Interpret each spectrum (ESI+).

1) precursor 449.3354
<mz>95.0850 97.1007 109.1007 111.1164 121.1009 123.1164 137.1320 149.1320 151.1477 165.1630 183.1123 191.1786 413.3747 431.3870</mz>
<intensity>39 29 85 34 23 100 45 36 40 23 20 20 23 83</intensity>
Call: By mass alone: 165.1630 C12H21+, 151.1477 C11H19+, 149.1320 C11H17+, 137.1320 C10H17+, 123.1164 C9H15+, 121.1009 C9H13+, 111.1164 C8H15+, 109.1007 C8H13+, 97.1007 C7H13+, 95.0850 C7H11+. It comes off at 30.2 min.

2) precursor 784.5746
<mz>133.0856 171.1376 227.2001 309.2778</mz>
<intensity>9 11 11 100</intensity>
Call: By mass alone: 171.1376 C10H19O2+, 133.0856 C6H13O3+. It comes off at 24.6 min.

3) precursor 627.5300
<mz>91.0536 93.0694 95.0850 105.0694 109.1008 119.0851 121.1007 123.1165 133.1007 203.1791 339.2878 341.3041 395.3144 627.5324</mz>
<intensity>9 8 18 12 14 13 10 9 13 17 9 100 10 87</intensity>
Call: By mass alone: 133.1007 C10H13+, 123.1165 C9H15+, 121.1007 C9H13+, 119.0851 C9H11+, 109.1008 C8H13+, 105.0694 C8H9+, 95.0850 C7H11+, 93.0694 C7H9+, 91.0536 C7H7+. It comes off at 35.2 min.

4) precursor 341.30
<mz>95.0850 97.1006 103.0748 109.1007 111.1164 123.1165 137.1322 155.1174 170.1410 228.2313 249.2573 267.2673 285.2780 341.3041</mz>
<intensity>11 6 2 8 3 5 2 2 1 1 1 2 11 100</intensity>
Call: By mass alone: 137.1322 C10H17+, 123.1165 C9H15+, 111.1164 C8H15+, 109.1007 C8H13+, 103.0748 C5H11O2+, 97.1006 C7H13+, 95.0850 C7H11+. It comes off at 30.7 min.

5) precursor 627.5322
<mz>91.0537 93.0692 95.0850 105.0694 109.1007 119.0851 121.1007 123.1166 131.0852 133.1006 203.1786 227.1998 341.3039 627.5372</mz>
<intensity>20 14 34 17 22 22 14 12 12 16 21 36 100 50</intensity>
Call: By mass alone: 133.1006 C10H13+, 131.0852 C10H11+, 123.1166 C9H15+, 121.1007 C9H13+, 119.0851 C9H11+, 109.1007 C8H13+, 105.0694 C8H9+, 95.0850 C7H11+, 93.0692 C7H9+, 91.0537 C7H7+. It comes off at 27.9 min.

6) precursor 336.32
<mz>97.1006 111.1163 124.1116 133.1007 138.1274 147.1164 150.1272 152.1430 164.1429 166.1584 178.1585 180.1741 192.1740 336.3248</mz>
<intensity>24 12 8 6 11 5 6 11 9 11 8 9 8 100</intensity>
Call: By mass alone: 133.1007 C10H13+, 124.1116 C8H14N+, 111.1163 C8H15+, 97.1006 C7H13+. It comes off at 27.4 min.

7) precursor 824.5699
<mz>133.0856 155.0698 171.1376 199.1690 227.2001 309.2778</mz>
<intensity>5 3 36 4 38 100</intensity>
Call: By mass alone: 171.1376 C10H19O2+, 133.0856 C6H13O3+. It comes off at 23.5 min.

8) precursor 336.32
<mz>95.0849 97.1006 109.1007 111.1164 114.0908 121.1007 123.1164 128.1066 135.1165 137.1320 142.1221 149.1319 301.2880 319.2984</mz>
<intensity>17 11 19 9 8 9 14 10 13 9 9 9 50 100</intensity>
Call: By mass alone: 135.1165 C10H15+, 128.1066 C7H14NO+, 123.1164 C9H15+, 121.1007 C9H13+, 114.0908 C6H12NO+, 111.1164 C8H15+, 109.1007 C8H13+, 97.1006 C7H13+, 95.0849 C7H11+. It comes off at 32.6 min.

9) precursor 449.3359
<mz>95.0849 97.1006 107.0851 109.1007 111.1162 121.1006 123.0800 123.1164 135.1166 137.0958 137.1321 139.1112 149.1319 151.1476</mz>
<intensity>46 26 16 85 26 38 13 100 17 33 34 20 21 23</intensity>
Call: By mass alone: 151.1476 C11H19+, 149.1319 C11H17+, 139.1112 C9H15O+, 137.1321 C10H17+, 137.0958 C9H13O+, 135.1166 C10H15+, 123.1164 C9H15+, 123.0800 C8H11O+, 121.1006 C9H13+, 111.1162 C8H15+, 109.1007 C8H13+, 107.0851 C8H11+, 97.1006 C7H13+, 95.0849 C7H11+. It comes off at 31.3 min.

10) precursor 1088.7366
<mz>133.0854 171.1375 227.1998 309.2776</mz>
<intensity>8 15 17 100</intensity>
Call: By mass alone: 171.1375 C10H19O2+, 133.0854 C6H13O3+. It comes off at 22.8 min.

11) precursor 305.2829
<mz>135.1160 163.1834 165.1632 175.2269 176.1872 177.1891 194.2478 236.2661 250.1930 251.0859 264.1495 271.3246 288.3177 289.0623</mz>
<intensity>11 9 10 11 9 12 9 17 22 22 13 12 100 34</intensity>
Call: By mass alone: 165.1632 C12H21+, 135.1160 C10H15+. It comes off at 27.9 min.

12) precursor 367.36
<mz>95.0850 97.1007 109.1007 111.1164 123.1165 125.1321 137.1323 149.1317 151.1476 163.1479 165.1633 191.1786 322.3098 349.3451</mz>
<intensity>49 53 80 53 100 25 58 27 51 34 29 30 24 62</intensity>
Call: By mass alone: 165.1633 C12H21+, 163.1479 C12H19+, 151.1476 C11H19+, 149.1317 C11H17+, 137.1323 C10H17+, 125.1321 C9H17+, 123.1165 C9H15+, 111.1164 C8H15+, 109.1007 C8H13+, 97.1007 C7H13+, 95.0850 C7H11+. It comes off at 30.9 min.

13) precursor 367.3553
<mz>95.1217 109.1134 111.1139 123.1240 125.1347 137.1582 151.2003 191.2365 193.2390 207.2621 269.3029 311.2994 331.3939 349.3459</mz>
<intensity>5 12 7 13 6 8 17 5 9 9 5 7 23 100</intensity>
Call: Unassigned. It comes off at 29.1 min.

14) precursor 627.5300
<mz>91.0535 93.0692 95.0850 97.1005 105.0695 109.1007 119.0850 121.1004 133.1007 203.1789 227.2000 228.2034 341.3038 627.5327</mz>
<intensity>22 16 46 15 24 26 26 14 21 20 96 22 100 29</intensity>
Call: By mass alone: 133.1007 C10H13+, 121.1004 C9H13+, 119.0850 C9H11+, 109.1007 C8H13+, 105.0695 C8H9+, 97.1005 C7H13+, 95.0850 C7H11+, 93.0692 C7H9+, 91.0535 C7H7+. It comes off at 29.5 min.

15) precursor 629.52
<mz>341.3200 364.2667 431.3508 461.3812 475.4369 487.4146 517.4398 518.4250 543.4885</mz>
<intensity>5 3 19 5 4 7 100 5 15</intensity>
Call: No annotation. It comes off at 33.7 min.

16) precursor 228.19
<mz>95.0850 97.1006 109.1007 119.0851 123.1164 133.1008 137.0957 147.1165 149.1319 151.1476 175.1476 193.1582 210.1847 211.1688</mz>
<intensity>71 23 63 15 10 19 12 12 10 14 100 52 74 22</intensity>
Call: Unknown. It comes off at 23.7 min.

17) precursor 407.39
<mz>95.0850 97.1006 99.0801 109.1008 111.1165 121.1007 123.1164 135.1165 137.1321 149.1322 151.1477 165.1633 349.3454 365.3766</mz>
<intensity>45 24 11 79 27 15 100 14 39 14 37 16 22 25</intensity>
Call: By mass alone: 165.1633 C12H21+, 151.1477 C11H19+, 149.1322 C11H17+, 137.1321 C10H17+, 135.1165 C10H15+, 123.1164 C9H15+, 121.1007 C9H13+, 111.1165 C8H15+, 109.1008 C8H13+, 99.0801 C6H11O+, 97.1006 C7H13+, 95.0850 C7H11+. It comes off at 35.1 min.

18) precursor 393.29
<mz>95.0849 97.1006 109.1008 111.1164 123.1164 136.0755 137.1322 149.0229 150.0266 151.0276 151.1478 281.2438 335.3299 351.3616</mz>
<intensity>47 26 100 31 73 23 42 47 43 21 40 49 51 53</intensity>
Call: By mass alone: 151.1478 C11H19+, 137.1322 C10H17+, 136.0755 C8H10NO+, 123.1164 C9H15+, 111.1164 C8H15+, 109.1008 C8H13+, 97.1006 C7H13+, 95.0849 C7H11+. It comes off at 30.3 min.

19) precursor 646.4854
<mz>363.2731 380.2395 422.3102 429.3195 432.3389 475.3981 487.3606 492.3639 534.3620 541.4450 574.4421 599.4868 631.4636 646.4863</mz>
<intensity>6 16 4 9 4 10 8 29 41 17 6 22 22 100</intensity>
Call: No confident match or formula. It comes off at 24.6 min.

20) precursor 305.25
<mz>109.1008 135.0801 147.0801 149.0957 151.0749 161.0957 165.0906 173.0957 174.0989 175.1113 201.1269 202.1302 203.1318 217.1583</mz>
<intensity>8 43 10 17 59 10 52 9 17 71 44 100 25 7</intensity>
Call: Not annotated. It comes off at 23.6 min.

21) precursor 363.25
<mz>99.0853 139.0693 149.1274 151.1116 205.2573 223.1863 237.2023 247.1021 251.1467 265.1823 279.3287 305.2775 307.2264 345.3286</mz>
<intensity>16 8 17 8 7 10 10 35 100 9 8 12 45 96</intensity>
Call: By mass alone: 151.1116 C10H15O+, 149.1274 C6H17N2O2+. It comes off at 27.9 min.

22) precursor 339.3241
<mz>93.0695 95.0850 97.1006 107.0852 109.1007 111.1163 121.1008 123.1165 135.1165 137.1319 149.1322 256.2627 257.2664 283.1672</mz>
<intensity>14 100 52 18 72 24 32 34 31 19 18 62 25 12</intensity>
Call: By mass alone: 137.1319 C10H17+, 135.1165 C10H15+, 123.1165 C9H15+, 121.1008 C9H13+, 111.1163 C8H15+, 109.1007 C8H13+, 107.0852 C8H11+, 97.1006 C7H13+, 95.0850 C7H11+, 93.0695 C7H9+. It comes off at 31.9 min.

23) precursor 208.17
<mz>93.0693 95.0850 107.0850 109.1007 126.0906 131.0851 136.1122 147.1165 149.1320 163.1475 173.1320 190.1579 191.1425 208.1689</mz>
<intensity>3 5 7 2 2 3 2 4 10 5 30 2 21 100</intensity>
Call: By mass alone: 163.1475 C12H19+, 149.1320 C11H17+, 147.1165 C11H15+, 136.1122 C9H14N+, 109.1007 C8H13+, 107.0850 C8H11+, 95.0850 C7H11+, 93.0693 C7H9+. It comes off at 25.4 min.

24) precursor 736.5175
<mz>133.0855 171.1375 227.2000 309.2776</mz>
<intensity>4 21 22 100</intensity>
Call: By mass alone: 171.1375 C10H19O2+. It comes off at 24.7 min.

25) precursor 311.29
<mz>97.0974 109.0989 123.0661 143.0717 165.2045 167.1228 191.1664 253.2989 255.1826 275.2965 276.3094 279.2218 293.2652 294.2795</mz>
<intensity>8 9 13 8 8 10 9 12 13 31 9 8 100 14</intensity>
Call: Not annotated. It comes off at 27.3 min.

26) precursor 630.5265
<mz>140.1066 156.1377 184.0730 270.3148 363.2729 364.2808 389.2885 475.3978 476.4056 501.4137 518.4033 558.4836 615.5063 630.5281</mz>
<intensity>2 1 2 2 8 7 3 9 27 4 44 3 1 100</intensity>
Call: Unknown. It comes off at 32.5 min.

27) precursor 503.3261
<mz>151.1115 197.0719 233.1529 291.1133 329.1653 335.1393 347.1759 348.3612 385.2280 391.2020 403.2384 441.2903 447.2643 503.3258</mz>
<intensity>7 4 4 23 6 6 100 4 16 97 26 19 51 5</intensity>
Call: By mass alone: 151.1115 C10H15O+. It comes off at 34.0 min.

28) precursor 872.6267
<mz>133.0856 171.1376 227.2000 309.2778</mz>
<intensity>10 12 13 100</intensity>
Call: By mass alone: 171.1376 C10H19O2+, 133.0856 C6H13O3+. It comes off at 24.0 min.

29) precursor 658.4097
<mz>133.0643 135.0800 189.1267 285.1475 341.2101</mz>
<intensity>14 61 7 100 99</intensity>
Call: By mass alone: 135.0800 C9H11O+. It comes off at 28.8 min.

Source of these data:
Sample origin: Homo sapiens
Instrument: LTQ Orbitrap Velos
This injection: time: 12 h; material: primary human microvascular endothelial cells; treatment: mock infection; method: lipidomics, positive mode, HSS T3 column, LTQ Orbitrap Velos; extract: MPLEx chloroform phase (lipids)
Title: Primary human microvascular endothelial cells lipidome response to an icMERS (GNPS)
